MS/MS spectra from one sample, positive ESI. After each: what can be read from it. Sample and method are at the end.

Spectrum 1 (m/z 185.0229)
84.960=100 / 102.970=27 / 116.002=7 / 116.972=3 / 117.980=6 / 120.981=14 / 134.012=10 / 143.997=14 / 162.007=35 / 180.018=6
Likely calcium adduct ion: CaC5H9N2O3+. Estimated probability 0.93. tR 257 s.

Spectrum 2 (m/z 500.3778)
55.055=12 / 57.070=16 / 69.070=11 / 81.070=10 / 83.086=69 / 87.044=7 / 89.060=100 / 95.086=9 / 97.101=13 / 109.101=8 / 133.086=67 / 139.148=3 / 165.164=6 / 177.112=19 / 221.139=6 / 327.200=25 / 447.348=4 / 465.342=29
Neutral losses: H2O + NH3 to 465.342. C24H54NO9+; most likely C24H50O9 as [M+NH4]+. No structure assigned. Class: Organooxygen compounds. Estimated probability 0.99. tR 258 s.
Chance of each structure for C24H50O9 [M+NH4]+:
  CCCCCCCCC(O)COCCOCCOCCOCCOCCOCCOCCO (0.23)
  OCCCCCCCCCCOCCOCCOCCOCCOCCOCCOCCO (in silico) (0.06)
  not listed (0.71)

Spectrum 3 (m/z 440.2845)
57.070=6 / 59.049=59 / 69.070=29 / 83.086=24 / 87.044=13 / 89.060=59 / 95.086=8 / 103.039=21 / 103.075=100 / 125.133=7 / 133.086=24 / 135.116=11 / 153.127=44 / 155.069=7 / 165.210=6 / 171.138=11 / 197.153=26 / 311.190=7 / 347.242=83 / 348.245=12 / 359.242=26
C20H42NO9+; most likely C20H38O9 as [M+NH4]+. No structure assigned. Estimated probability 0.82. tR 258 s.

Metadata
Species: Homo sapiens
Instrument: Q Exactive
Preparation in this study: C18 reversed-phase UHPLC, positive mode, Thermo Q-Exactive; 5 µL injection.
Time: 12:00
Method: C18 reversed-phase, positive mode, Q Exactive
Dataset: SEED - - part 1 Jan 2018
MassIVE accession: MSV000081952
